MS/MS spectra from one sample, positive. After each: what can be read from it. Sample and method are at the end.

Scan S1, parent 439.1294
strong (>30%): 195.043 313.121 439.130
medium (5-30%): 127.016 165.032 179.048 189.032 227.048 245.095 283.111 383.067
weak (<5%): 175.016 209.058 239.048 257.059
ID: Formula candidates: C23H25ClNaO5+, score 0.13; C24H24O6P+, score 0.10. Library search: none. It comes off at 241 s.

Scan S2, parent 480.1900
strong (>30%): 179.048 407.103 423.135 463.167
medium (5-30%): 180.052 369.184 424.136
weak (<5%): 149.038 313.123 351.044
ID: No formula scored well. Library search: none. It comes off at 241 s.

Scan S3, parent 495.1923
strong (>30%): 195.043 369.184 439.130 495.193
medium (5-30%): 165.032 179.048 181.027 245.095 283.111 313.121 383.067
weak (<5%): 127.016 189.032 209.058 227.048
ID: Precursor loses C4H8 to 439.130. Formula candidates: C21H37O9P2+, score 0.73. The first would be C21H36O9P2 as [M+H]+. Assuming C21H37O9P2+: main product ions: 439.130 C17H29O9P2+, 383.067 C13H21O9P2+, 369.184 C19H30O5P+, 313.121 C15H22O5P+, 283.111 C14H20O4P+, 245.095 C11H18O4P+, 195.043 C6H12O5P+, 181.027 C5H10O5P+, 179.048 C6H12O4P+, 165.032 C5H10O4P+, 127.016 C2H8O4P+. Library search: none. It comes off at 242 s.

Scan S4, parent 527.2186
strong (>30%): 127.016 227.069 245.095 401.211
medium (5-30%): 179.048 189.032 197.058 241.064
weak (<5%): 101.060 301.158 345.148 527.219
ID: C22H41O10P2+; most likely C22H40O10P2 as [M+H]+. No structure assigned. Confidence 0.81. It comes off at 243 s.
Chance of each structure for C22H40O10P2 [M+H]+: COP(=O)(OC)OCC(CO)(CO)COP(=O)(OC)Oc1ccc(C(C)(C)C)cc1C(C)(C)C (in silico) (0.14) | other (0.86)
Peaks: 127.016 C2H8O4P+ | 179.048 C6H12O4P+ | 189.032 C7H10O4P+ | 197.058 C6H14O5P+ | 227.069 C7H16O6P+ | 241.064 C11H14O4P+ | 245.095 C11H18O4P+ | 401.211 C20H34O6P+ | 527.219 C22H41O10P2+ precursor

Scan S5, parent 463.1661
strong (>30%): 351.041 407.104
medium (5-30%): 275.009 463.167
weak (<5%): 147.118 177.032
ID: Precursor loses C4H8 to 407.104. Formula candidates: C21H27N4O6S+, score 0.18. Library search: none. It comes off at 244 s.

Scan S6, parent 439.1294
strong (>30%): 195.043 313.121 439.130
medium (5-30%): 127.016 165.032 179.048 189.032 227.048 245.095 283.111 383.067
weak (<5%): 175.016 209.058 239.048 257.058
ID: Formula candidates: C24H24O6P+, score 0.17. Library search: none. It comes off at 250 s.

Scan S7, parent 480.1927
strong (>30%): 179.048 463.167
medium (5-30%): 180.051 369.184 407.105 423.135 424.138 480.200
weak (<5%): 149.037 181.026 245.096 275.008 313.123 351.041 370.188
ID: Precursor loses NH3 to 463.167. Formula candidates: C20H36NO8P2+, score 0.21; C24H31N3NaO4S+, score 0.19. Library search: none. It comes off at 251 s.

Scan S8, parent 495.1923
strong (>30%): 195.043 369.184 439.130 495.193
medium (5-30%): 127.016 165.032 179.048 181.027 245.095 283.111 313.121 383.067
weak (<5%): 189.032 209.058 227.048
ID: Precursor loses C4H8 to 439.130. Formula candidates: C21H37O9P2+, score 0.50. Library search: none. It comes off at 253 s.

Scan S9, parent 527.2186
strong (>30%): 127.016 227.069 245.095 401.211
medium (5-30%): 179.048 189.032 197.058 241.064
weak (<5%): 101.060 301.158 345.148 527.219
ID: C22H41O10P2+; most likely C22H40O10P2 as [M+H]+. No structure assigned. Confidence 0.81. It comes off at 254 s.
Chance of each structure for C22H40O10P2 [M+H]+: COP(=O)(OC)OCC(CO)(CO)COP(=O)(OC)Oc1ccc(C(C)(C)C)cc1C(C)(C)C (in silico) (0.14) | other (0.86)
Peaks: 101.060 C5H9O2+ | 127.016 C2H8O4P+ | 179.048 C6H12O4P+ | 189.032 C7H10O4P+ | 197.058 C6H14O5P+ | 227.069 C7H16O6P+ | 241.064 C11H14O4P+ | 245.095 C11H18O4P+ | 401.211 C20H34O6P+ | 527.219 C22H41O10P2+ precursor

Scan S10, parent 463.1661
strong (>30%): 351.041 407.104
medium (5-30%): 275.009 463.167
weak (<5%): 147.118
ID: Precursor loses C4H8 to 407.104. Formula candidates: C21H27N4O6S+, score 0.10. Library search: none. It comes off at 255 s.

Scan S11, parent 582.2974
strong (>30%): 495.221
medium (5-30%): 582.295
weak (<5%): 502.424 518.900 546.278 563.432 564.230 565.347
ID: Best ion formula, uncertain: C35H40N3O5+. Confidence 0.53. It comes off at 257 s.
Peaks: 495.221 C35H29NO2+• | 582.295 C35H40N3O5+ precursor

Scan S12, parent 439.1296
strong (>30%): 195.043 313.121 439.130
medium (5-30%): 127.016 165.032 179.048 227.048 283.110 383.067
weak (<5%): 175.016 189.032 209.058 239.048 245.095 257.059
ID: Formula candidates: C24H24O6P+, score 0.20. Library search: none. It comes off at 261 s.

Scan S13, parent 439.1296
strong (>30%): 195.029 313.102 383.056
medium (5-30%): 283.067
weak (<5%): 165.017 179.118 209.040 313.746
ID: Formula candidates: C18H23N4O7S+, score 0.14. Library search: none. It comes off at 261 s.

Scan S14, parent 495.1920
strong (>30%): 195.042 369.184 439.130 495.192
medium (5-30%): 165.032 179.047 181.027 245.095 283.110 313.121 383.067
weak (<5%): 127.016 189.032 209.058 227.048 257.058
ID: Precursor loses C4H8 to 439.130. Formula candidates: C21H37O9P2+, score 0.61. The first would be C21H36O9P2 as [M+H]+. Assuming C21H37O9P2+: fragment formulas: 439.130 C17H29O9P2+, 383.067 C13H21O9P2+, 369.184 C19H30O5P+, 313.121 C15H22O5P+, 283.110 C14H20O4P+, 245.095 C11H18O4P+, 195.042 C6H12O5P+, 181.027 C5H10O5P+, 179.047 C6H12O4P+, 165.032 C5H10O4P+, 127.016 C2H8O4P+. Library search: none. It comes off at 262 s.

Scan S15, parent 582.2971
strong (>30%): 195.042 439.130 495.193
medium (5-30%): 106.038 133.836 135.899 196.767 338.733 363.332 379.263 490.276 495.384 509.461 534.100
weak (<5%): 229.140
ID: Formula candidates: C35H40N3O5+, score 0.10. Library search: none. It comes off at 265 s.

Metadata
Source: Homo sapiens
MS platform: LTQ Velos ETD
Run details: material: cerebrospinal fluid; method: LC-MS/MS lipidomics, positive mode; clinical group: reference population, no known metabolic disease
Data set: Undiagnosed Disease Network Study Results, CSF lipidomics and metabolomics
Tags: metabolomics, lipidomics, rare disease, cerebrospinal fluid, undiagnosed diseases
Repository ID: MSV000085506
